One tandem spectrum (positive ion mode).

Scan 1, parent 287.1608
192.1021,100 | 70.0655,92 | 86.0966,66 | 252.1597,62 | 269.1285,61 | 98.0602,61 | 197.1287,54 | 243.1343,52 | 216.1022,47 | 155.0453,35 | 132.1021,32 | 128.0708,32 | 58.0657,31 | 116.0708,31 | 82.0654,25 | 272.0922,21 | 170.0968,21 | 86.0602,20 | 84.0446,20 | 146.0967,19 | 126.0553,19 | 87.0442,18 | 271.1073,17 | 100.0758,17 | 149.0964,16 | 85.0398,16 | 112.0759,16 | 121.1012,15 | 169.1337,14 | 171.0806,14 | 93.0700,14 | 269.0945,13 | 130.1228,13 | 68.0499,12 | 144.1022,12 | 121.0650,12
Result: Tentative composition C13H23N2O5+. (p = 0.55). It comes off at 2.2 min.
Peaks: m/z 243.1343 C11H19N2O4+ (C2H4O lost); m/z 216.1022 C13H14NO2+ (H9NO3 lost); m/z 197.1287 C10H17N2O2+ (C3H6O3 lost); m/z 192.1021 C11H14NO2+ (C2H9NO3 lost); m/z 171.0806 C12H11O+; m/z 170.0968 C12H12N+; m/z 169.1337 C9H17N2O+; m/z 155.0453 C6H7N2O3+; m/z 149.0964 C10H13O+; m/z 146.0967 C10H12N+; m/z 144.1022 C7H14NO2+; m/z 132.1021 C6H14NO2+; m/z 130.1228 C7H16NO+; m/z 128.0708 C6H10NO2+; m/z 126.0553 C6H8NO2+; m/z 121.0650 C8H9O+; m/z 116.0708 C5H10NO2+; m/z 112.0759 C6H10NO+; m/z 100.0758 C5H10NO+; m/z 98.0602 C5H8NO+; m/z 93.0700 C7H9+; m/z 87.0442 C4H7O2+; m/z 86.0966 C5H12N+; m/z 86.0602 C4H8NO+; m/z 85.0398 C3H5N2O+; m/z 84.0446 C4H6NO+; m/z 82.0654 C5H8N+; m/z 70.0655 C4H8N+; m/z 68.0499 C4H6N+; m/z 58.0657 C3H8N+

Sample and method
Source: Mus musculus
MS platform: Q Exactive
This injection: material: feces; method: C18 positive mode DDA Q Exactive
Title: Maternal Infant Mouse Antibiotics
